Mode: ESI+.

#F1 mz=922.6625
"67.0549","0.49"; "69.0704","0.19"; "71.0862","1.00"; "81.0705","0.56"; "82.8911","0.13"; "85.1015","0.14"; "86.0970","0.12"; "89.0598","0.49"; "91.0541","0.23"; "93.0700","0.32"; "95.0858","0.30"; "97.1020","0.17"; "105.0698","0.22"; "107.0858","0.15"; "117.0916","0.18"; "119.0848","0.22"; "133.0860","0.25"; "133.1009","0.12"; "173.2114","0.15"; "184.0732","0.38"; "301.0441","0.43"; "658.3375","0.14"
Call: By mass alone: 133.1009 C10H13+, 133.0860 C6H13O3+, 117.0916 C6H13O2+, 107.0858 C8H11+, 105.0698 C8H9+, 97.1020 C7H13+, 95.0858 C7H11+, 93.0700 C7H9+, 91.0541 C7H7+, 89.0598 C4H9O2+, 86.0970 C5H12N+, 85.1015 C6H13+, 81.0705 C6H9+, 71.0862 C5H11+, 69.0704 C5H9+, 67.0549 C5H7+.

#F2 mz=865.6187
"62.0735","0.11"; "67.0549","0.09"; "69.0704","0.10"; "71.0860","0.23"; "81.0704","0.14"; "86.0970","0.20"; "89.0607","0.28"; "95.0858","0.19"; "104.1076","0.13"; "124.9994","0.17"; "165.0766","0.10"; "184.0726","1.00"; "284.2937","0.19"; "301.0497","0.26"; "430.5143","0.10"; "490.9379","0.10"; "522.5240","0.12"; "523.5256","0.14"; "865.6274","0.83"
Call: By mass alone: 104.1076 C5H14NO+, 95.0858 C7H11+, 86.0970 C5H12N+, 81.0704 C6H9+, 71.0860 C5H11+, 69.0704 C5H9+, 67.0549 C5H7+.

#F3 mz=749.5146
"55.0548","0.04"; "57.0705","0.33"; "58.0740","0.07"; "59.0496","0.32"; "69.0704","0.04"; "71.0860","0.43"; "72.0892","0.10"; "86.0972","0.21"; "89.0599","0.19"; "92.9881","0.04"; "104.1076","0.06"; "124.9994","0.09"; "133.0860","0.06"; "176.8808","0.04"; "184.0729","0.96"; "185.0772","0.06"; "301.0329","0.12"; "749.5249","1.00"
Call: By mass alone: 133.0860 C6H13O3+, 104.1076 C5H14NO+, 89.0599 C4H9O2+, 86.0972 C5H12N+, 71.0860 C5H11+, 59.0496 C3H7O+, 57.0705 C4H9+.

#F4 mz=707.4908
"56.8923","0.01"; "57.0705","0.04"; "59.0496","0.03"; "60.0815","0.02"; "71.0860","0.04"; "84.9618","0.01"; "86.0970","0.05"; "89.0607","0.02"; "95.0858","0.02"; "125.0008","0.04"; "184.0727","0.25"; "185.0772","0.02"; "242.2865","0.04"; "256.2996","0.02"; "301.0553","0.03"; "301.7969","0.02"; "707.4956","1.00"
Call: By mass alone: 95.0858 C7H11+, 86.0970 C5H12N+, 71.0860 C5H11+, 60.0815 C3H10N+, 59.0496 C3H7O+, 57.0705 C4H9+.

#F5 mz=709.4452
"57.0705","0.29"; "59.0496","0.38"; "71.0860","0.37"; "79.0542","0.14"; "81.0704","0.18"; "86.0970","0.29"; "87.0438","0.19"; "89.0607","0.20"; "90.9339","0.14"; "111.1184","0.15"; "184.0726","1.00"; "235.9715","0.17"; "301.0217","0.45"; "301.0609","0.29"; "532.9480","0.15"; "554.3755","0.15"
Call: By mass alone: 87.0438 C4H7O2+, 86.0970 C5H12N+, 81.0704 C6H9+, 79.0542 C6H7+, 71.0860 C5H11+, 59.0496 C3H7O+, 57.0705 C4H9+.

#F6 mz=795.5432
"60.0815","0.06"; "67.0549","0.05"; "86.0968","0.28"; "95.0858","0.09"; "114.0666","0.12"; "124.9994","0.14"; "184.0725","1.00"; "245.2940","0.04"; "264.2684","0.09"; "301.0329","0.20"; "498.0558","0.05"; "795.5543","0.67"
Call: By mass alone: 95.0858 C7H11+, 86.0968 C5H12N+, 60.0815 C3H10N+.

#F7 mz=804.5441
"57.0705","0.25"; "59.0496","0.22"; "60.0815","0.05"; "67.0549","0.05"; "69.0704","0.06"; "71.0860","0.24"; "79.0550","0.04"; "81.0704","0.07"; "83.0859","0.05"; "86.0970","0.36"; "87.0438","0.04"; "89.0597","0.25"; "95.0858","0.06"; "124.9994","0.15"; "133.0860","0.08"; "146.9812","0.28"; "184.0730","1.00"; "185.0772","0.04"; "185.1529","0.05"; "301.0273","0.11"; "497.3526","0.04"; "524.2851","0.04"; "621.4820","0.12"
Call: By mass alone: 133.0860 C6H13O3+, 95.0858 C7H11+, 89.0597 C4H9O2+, 86.0970 C5H12N+, 83.0859 C6H11+, 81.0704 C6H9+, 71.0860 C5H11+, 69.0704 C5H9+, 67.0549 C5H7+, 60.0815 C3H10N+, 59.0496 C3H7O+, 57.0705 C4H9+.

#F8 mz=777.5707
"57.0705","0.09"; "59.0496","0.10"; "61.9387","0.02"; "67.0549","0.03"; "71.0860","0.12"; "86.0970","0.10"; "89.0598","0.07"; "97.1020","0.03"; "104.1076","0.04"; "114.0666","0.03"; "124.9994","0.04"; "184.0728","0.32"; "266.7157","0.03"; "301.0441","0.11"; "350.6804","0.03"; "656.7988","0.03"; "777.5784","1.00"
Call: By mass alone: 104.1076 C5H14NO+, 97.1020 C7H13+, 89.0598 C4H9O2+, 86.0970 C5H12N+, 71.0860 C5H11+, 67.0549 C5H7+, 59.0496 C3H7O+, 57.0705 C4H9+.

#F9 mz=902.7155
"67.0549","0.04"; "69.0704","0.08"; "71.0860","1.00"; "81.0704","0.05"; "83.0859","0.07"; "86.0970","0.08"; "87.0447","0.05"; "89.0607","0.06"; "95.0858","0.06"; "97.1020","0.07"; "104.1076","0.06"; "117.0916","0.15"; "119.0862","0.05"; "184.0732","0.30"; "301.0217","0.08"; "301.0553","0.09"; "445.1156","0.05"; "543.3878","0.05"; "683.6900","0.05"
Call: By mass alone: 117.0916 C6H13O2+, 104.1076 C5H14NO+, 97.1020 C7H13+, 95.0858 C7H11+, 86.0970 C5H12N+, 83.0859 C6H11+, 71.0860 C5H11+, 69.0704 C5H9+.

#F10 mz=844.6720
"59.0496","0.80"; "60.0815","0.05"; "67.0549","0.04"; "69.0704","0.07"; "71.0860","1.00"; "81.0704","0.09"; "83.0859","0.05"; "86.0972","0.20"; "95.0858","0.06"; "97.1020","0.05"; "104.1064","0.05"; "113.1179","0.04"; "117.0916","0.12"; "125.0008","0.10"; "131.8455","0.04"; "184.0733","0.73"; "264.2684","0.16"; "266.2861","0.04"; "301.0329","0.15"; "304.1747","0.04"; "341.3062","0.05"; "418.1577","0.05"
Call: By mass alone: 117.0916 C6H13O2+, 104.1064 C5H14NO+, 95.0858 C7H11+, 86.0972 C5H12N+, 83.0859 C6H11+, 81.0704 C6H9+, 71.0860 C5H11+, 69.0704 C5H9+, 59.0496 C3H7O+.

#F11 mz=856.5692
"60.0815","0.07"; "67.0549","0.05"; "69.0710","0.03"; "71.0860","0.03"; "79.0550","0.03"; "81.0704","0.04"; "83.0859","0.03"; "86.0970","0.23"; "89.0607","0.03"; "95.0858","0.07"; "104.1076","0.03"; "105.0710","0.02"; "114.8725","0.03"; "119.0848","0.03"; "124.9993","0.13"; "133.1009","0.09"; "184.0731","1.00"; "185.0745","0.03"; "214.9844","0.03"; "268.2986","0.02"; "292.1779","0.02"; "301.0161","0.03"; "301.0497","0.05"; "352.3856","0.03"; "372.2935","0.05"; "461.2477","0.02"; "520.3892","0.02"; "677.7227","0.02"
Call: By mass alone: 133.1009 C10H13+, 95.0858 C7H11+, 86.0970 C5H12N+, 67.0549 C5H7+, 60.0815 C3H10N+.

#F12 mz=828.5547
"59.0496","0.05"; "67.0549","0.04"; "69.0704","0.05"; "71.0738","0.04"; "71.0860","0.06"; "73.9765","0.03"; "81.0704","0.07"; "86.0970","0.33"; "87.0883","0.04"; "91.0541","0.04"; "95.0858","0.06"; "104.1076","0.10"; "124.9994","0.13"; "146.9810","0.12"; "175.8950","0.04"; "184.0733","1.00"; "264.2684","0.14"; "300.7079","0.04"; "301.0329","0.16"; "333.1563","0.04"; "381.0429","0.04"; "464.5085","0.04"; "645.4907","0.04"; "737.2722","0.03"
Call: Best ion formula, uncertain: C46H80NNaO8P+. This ion alone may not settle the call. (p = 0.86).
Peaks:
- 59.0496 C3H7O+
- 69.0704 C5H9+
- 71.0860 C5H11+
- 81.0704 C6H9+
- 86.0970 C5H12N+
- 91.0541 C7H7+
- 95.0858 C7H11+
- 104.1076 C5H14NO+
- 146.9810 C2H5NaO4P+
- 264.2684 C18H34N+
- 645.4907 C43H65O4+ (C3H15NNaO4P lost)

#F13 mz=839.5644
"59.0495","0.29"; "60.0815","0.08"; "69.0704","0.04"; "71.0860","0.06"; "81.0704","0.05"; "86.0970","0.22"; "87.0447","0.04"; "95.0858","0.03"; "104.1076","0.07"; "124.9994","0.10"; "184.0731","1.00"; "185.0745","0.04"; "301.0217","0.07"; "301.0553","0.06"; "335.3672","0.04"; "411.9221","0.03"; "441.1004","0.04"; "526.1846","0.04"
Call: By mass alone: 104.1076 C5H14NO+, 86.0970 C5H12N+, 81.0704 C6H9+, 71.0860 C5H11+, 60.0815 C3H10N+, 59.0495 C3H7O+.

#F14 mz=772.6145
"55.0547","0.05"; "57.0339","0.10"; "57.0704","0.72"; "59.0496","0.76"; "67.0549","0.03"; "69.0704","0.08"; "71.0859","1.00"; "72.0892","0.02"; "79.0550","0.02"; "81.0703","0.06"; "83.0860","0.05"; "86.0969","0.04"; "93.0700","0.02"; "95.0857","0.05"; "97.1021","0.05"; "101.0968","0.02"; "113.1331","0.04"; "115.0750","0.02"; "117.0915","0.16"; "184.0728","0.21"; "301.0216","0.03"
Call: Ion C40H86NO12+, likely [M+NH4]+ of C40H82O12; structure open. (p = 0.82).
Peaks:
- 55.0547 C4H7+
- 57.0339 C3H5O+
- 57.0704 C4H9+
- 59.0496 C3H7O+
- 69.0704 C5H9+
- 71.0859 C5H11+
- 81.0703 C6H9+
- 83.0860 C6H11+
- 95.0857 C7H11+
- 97.1021 C7H13+
- 117.0915 C6H13O2+
- 184.0728 C9H12O4+•

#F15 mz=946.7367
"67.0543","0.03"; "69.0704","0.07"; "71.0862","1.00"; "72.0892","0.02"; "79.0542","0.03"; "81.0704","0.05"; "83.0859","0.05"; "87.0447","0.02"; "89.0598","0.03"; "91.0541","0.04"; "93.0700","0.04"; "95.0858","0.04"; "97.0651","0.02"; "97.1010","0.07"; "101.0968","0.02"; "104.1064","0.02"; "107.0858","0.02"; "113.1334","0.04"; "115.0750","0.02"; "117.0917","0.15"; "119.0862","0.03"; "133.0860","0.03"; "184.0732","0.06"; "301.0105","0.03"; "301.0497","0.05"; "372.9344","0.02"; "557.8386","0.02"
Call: By mass alone: 117.0917 C6H13O2+, 97.1010 C7H13+, 83.0859 C6H11+, 71.0862 C5H11+, 69.0704 C5H9+.

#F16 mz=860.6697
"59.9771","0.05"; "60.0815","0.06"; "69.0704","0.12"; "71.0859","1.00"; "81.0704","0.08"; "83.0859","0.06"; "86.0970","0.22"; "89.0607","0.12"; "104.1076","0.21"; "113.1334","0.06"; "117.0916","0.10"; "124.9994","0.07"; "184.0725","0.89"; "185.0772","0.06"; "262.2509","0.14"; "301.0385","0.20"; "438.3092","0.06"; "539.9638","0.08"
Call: By mass alone: 117.0916 C6H13O2+, 113.1334 C8H17+, 104.1076 C5H14NO+, 86.0970 C5H12N+, 83.0859 C6H11+, 81.0704 C6H9+, 71.0859 C5H11+, 69.0704 C5H9+, 60.0815 C3H10N+.

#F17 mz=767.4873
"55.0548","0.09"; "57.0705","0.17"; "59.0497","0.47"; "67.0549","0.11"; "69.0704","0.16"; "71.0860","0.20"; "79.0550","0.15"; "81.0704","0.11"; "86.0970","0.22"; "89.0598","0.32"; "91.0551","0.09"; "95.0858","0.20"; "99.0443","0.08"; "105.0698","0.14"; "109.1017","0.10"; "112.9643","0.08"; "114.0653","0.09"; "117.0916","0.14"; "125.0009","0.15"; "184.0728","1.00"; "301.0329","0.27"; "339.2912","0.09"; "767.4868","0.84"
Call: By mass alone: 117.0916 C6H13O2+, 109.1017 C8H13+, 105.0698 C8H9+, 99.0443 C5H7O2+, 95.0858 C7H11+, 91.0551 C7H7+, 89.0598 C4H9O2+, 86.0970 C5H12N+, 81.0704 C6H9+, 79.0550 C6H7+, 71.0860 C5H11+, 69.0704 C5H9+, 67.0549 C5H7+, 59.0497 C3H7O+, 57.0705 C4H9+, 55.0548 C4H7+.

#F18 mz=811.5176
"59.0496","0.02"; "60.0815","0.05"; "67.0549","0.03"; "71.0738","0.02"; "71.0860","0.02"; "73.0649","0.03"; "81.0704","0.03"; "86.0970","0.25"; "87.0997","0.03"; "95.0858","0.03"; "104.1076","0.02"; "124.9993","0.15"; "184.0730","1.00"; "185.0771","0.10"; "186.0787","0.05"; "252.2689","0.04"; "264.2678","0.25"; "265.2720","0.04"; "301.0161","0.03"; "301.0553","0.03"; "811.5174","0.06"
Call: By mass alone: 86.0970 C5H12N+, 60.0815 C3H10N+.

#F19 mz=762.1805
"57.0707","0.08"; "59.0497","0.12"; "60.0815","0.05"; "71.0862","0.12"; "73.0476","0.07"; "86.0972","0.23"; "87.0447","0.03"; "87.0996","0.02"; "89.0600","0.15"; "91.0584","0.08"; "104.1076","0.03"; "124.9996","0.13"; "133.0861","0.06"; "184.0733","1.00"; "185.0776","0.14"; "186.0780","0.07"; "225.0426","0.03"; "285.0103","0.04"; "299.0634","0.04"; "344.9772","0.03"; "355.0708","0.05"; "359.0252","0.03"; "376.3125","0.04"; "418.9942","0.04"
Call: By mass alone: 133.0861 C6H13O3+, 89.0600 C4H9O2+, 86.0972 C5H12N+, 71.0862 C5H11+, 60.0815 C3H10N+, 59.0497 C3H7O+, 57.0707 C4H9+.

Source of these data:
Source given for the study: Rattus norvegicus
MS platform: Thermo Q Exactive HF-X Orbitrap
Sample: method: positive ion mode, reversed phase HSS T3; chromatography: Reversed phase; ACQUITY UPLC HSS T3 (100 x 2.1mm,1.8um); material: Rat H9C2 cell line
Title: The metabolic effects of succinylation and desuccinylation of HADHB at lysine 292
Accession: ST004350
